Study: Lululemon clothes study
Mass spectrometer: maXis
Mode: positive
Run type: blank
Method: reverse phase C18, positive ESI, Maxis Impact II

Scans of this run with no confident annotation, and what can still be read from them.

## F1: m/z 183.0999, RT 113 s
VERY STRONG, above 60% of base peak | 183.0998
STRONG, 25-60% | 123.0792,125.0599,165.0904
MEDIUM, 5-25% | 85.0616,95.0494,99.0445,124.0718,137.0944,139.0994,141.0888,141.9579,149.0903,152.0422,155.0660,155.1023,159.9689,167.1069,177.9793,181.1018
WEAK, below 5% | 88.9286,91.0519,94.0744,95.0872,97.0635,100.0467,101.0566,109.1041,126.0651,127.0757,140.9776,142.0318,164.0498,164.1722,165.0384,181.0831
Ion formula probably C10H15O3+.
Peak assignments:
m/z 95.0494 C6H7O+
m/z 95.0872 C7H11+
m/z 97.0635 C6H9O+
m/z 99.0445 C5H7O2+
m/z 123.0792 C8H11O+
m/z 125.0599 C7H9O2+
m/z 127.0757 C7H11O2+
m/z 137.0944 C9H13O+
m/z 165.0904 C10H13O2+
m/z 183.0998 C10H15O3+ (precursor)

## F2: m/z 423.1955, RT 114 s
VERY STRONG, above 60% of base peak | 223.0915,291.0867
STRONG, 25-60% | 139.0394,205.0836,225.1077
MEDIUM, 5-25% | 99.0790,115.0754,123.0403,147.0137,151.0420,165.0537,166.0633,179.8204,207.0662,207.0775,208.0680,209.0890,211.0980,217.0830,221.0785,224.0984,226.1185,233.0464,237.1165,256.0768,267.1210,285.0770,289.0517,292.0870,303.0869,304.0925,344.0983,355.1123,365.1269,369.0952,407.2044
Ion formula probably C20H32NaO8+. This scan alone may not settle the call.
Peak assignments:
m/z 99.0790 C6H11O+
m/z 115.0754 C6H11O2+
m/z 123.0403 C5H8NaO2+
m/z 139.0394 C7H7O3+
m/z 207.0662 C11H11O4+
m/z 211.0980 C11H15O4+
m/z 217.0830 C11H14NaO3+
m/z 223.0915 C10H16NaO4+
m/z 225.1077 C10H18NaO4+
m/z 291.0867 C13H16NaO6+

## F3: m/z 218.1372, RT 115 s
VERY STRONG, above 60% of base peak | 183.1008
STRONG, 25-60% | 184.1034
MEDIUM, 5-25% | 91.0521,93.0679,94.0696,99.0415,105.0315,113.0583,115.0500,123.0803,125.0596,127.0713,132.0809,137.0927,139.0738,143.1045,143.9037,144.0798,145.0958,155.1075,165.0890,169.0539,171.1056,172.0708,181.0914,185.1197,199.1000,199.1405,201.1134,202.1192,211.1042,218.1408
Ion formula probably C10H20NO4+.
Peak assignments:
m/z 113.0583 C6H9O2+
m/z 123.0803 C8H11O+
m/z 125.0596 C7H9O2+
m/z 132.0809 C9H10N+
m/z 139.0738 C8H11O2+
m/z 155.1075 C9H15O2+
m/z 183.1008 C10H15O3+
m/z 201.1134 C10H17O4+
m/z 218.1408 C10H20NO4+ (precursor)

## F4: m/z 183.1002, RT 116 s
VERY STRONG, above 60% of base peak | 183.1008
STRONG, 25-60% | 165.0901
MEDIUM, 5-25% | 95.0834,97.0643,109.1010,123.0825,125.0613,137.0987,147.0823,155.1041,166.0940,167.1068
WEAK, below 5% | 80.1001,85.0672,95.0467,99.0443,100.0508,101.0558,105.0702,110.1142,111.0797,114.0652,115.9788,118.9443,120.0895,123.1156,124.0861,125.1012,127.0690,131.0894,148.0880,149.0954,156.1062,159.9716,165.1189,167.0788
Likely formula C10H14O3 ([M+H]+, ion C10H15O3+). This scan alone may not settle the call.
Peak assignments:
m/z 97.0643 C6H9O+
m/z 99.0443 C5H7O2+
m/z 105.0702 C8H9+
m/z 109.1010 C8H13+
m/z 111.0797 C7H11O+
m/z 125.0613 C7H9O2+
m/z 147.0823 C10H11O+
m/z 165.0901 C10H13O2+
m/z 183.1008 C10H15O3+ (precursor)

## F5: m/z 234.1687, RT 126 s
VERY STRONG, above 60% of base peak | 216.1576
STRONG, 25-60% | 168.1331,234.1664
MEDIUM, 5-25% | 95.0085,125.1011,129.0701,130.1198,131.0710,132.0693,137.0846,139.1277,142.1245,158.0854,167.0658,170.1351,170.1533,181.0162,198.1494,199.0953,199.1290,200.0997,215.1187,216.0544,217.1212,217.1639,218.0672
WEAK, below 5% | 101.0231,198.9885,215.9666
Ion formula probably C11H24NO4+.

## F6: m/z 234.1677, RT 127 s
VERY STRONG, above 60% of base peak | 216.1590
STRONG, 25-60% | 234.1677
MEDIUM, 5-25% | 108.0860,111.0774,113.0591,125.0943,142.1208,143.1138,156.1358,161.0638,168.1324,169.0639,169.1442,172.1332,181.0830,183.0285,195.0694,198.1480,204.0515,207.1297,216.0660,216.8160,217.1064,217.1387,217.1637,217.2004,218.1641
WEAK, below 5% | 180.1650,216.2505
Tentative formulas, best first: C11H24NO4+ (score 0.67, explains 41%). The first would be C11H23NO4 as [M+H]+. If C11H24NO4+: peaks explained: 216.1590 C11H22NO3+, 198.1480 C11H20NO2+, 172.1332 C9H18NO2+, 142.1208 C8H16NO+, 125.0943 C8H13O+, 113.0591 C6H9O2+. Neutral losses: H2O to 216.1590.

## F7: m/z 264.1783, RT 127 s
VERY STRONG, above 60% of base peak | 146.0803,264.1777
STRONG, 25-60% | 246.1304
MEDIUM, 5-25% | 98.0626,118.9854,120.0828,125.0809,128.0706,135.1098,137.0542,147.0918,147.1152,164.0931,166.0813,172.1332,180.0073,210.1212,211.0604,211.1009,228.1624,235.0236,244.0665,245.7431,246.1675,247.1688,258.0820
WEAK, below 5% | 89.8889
Tentative formulas, best first: C12H26NO5+ (score 0.37, explains 36%). Neutral losses: H2O to 246.1675. Fragments with one fitting formula: 146.0803 C6H12NO3+.

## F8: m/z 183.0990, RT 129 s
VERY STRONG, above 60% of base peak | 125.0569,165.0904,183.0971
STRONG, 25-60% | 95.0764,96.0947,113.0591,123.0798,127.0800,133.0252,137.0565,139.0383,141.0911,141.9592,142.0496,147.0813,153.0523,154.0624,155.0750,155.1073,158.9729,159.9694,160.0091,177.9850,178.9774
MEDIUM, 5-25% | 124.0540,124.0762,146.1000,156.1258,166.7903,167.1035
Ion formula probably C6H11N6O+. This scan alone may not settle the call.
